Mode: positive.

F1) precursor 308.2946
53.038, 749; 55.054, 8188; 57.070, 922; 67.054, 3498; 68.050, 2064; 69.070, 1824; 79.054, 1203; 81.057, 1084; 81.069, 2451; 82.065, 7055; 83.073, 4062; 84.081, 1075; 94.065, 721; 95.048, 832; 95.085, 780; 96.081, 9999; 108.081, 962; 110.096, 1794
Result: Likely formula C20H37NO ([M+H]+, ion C20H38NO+). (p = 0.82). RT = 18.1 min.
Annotated peaks: m/z 53.038 C4H5+; m/z 55.054 C4H7+; m/z 57.070 C4H9+; m/z 67.054 C5H7+; m/z 68.050 C4H6N+; m/z 69.070 C5H9+; m/z 79.054 C6H7+; m/z 81.069 C6H9+; m/z 82.065 C5H8N+; m/z 84.081 C5H10N+; m/z 94.065 C6H8N+; m/z 95.085 C7H11+; m/z 96.081 C6H10N+; m/z 108.081 C7H10N+; m/z 110.096 C7H12N+

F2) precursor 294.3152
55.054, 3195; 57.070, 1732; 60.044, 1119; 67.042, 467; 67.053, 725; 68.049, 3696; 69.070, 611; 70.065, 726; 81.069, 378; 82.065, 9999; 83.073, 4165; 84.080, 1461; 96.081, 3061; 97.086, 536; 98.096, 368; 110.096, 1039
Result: Likely formula C20H39N ([M+H]+, ion C20H40N+). (p = 0.90). RT = 12.3 min.
Chance of each structure for C20H39N [M+H]+: 13% CCCCCCCCCCCCCCCC1CCN=C1C (in silico); 6% 6-pentadecyl-2,3,4,5-tetrahydropyridine, CCCCCCCCCCCCCCCC1=NCCCC1; 81% other
Annotated peaks: m/z 55.054 C4H7+; m/z 57.070 C4H9+; m/z 67.053 C5H7+; m/z 68.049 C4H6N+; m/z 69.070 C5H9+; m/z 70.065 C4H8N+; m/z 82.065 C5H8N+; m/z 84.080 C5H10N+; m/z 96.081 C6H10N+; m/z 110.096 C7H12N+

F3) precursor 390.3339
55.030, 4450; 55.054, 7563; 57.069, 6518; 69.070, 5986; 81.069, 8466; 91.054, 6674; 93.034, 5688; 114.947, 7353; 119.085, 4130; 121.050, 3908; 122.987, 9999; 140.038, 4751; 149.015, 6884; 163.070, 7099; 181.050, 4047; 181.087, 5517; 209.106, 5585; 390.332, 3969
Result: Ion formula probably C23H45NNaO2+. Another ion of the same compound would help confirm this. RT = 16.0 min

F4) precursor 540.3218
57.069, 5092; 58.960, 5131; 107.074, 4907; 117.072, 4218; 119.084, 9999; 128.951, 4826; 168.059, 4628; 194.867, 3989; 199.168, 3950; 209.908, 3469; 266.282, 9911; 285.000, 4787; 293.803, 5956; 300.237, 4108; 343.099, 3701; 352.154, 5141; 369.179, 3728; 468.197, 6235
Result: Small ions: 57.069 C4H9+. RT = 15.7 min

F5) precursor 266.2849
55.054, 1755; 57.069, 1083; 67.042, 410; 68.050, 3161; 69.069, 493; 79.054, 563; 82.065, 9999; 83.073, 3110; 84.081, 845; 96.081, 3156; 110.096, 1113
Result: Tentatively 5-methyl-4-tridecyl-3,4-dihydro-2H-pyrrole, CCCCCCCCCCCCCC1CCN=C1C or a related isomer (C18H35N, [M+H]+). (p = 0.58). RT = 11.9 min.
Chance of each structure for C18H35N [M+H]+: 58% 5-methyl-4-tridecyl-3,4-dihydro-2H-pyrrole, CCCCCCCCCCCCCC1CCN=C1C; 5% 6-tridecyl-2,3,4,5-tetrahydropyridine, CCCCCCCCCCCCCC1=NCCCC1; 37% other
Annotated peaks: m/z 55.054 C4H7+; m/z 57.069 C4H9+; m/z 68.050 C4H6N+; m/z 69.069 C5H9+; m/z 79.054 C6H7+; m/z 82.065 C5H8N+; m/z 84.081 C5H10N+; m/z 96.081 C6H10N+; m/z 110.096 C7H12N+

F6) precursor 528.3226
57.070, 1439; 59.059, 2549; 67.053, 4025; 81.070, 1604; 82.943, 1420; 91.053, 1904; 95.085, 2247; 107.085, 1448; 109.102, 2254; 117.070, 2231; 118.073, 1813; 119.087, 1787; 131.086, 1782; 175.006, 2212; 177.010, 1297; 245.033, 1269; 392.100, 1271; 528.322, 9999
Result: Small ions: 131.086 C10H11+, 117.070 C9H9+, 107.085 C8H11+, 95.085 C7H11+, 81.070 C6H9+, 67.053 C5H7+, 59.059 C2H7N2+, 57.070 C4H9+. RT = 16.2 min

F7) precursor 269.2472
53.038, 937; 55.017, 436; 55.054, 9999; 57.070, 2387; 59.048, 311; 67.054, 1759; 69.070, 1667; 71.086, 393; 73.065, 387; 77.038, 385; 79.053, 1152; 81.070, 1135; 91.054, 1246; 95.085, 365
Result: Likely formula C17H32O2 ([M+H]+, ion C17H33O2+). (p = 0.73). RT = 15.6 min.
Annotated peaks: m/z 53.038 C4H5+; m/z 55.017 C3H3O+; m/z 55.054 C4H7+; m/z 57.070 C4H9+; m/z 67.054 C5H7+; m/z 69.070 C5H9+; m/z 79.053 C6H7+; m/z 81.070 C6H9+; m/z 91.054 C7H7+

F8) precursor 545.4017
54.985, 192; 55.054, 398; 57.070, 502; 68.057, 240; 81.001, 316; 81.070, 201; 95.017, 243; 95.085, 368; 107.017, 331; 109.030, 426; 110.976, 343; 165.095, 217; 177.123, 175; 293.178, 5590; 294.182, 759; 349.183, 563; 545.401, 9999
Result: Small ions: 95.085 C7H11+, 57.070 C4H9+, 55.054 C4H7+. RT = 14.9 min

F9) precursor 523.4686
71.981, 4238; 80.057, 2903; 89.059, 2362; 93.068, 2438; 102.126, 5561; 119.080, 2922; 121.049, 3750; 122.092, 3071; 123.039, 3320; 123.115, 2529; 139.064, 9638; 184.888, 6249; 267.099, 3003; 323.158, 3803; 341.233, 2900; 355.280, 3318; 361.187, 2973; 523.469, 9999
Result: Small ions: 121.049 C4H9O4+. RT = 18.9 min

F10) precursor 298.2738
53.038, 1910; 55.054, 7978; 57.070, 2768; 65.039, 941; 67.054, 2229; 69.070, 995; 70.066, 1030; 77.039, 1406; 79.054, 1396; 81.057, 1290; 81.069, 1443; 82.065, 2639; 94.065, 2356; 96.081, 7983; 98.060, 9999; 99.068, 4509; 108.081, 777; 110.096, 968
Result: Likely formula C18H35NO2 ([M+H]+, ion C18H36NO2+). (p = 0.84). RT = 15.3 min.
Annotated peaks: m/z 53.038 C4H5+; m/z 55.054 C4H7+; m/z 57.070 C4H9+; m/z 65.039 C5H5+; m/z 67.054 C5H7+; m/z 69.070 C5H9+; m/z 77.039 C6H5+; m/z 79.054 C6H7+; m/z 81.069 C6H9+; m/z 82.065 C5H8N+; m/z 94.065 C6H8N+; m/z 96.081 C6H10N+; m/z 98.060 C5H8NO+; m/z 108.081 C7H10N+; m/z 110.096 C7H12N+

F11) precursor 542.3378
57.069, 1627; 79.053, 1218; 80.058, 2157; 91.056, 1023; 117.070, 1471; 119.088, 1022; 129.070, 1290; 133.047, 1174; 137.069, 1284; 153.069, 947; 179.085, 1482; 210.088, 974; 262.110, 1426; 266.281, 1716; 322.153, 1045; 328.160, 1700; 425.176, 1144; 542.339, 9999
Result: Small ions: 129.070 C10H9+, 117.070 C9H9+. RT = 16.7 min

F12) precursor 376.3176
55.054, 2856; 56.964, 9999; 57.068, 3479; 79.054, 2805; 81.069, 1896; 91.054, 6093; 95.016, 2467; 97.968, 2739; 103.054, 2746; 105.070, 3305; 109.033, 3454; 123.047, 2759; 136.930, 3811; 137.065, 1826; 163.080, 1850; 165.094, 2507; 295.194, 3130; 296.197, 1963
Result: Small ions: 105.070 C8H9+, 103.054 C8H7+, 91.054 C7H7+, 81.069 C6H9+, 79.054 C6H7+, 55.054 C4H7+. Commonly read as 91.054 (benzyl or tropylium), though other structures fit. RT = 15.9 min

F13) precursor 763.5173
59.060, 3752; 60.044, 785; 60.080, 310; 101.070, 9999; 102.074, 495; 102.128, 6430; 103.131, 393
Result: Small ions: 102.128 C6H16N+, 101.070 C4H9N2O+, 60.044 C2H6NO+, 59.060 C2H7N2+. RT = 20.1 min

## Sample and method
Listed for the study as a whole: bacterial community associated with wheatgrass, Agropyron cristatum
MS platform: Agilent iFunnel 6550 Q-ToF LC/MS System
Preparation in this study: Agilent Eclipse C18 column (1.8 um, 2.1x50 mm), water/acetonitrile gradient with 0.1% formic acid, 2-98% in 18 min, 0.4 mL/min; Agilent 6550 Q-ToF, positive mode MS/MS.
Study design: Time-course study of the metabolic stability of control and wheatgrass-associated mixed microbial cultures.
Sample: material: mixed microbial culture
Title: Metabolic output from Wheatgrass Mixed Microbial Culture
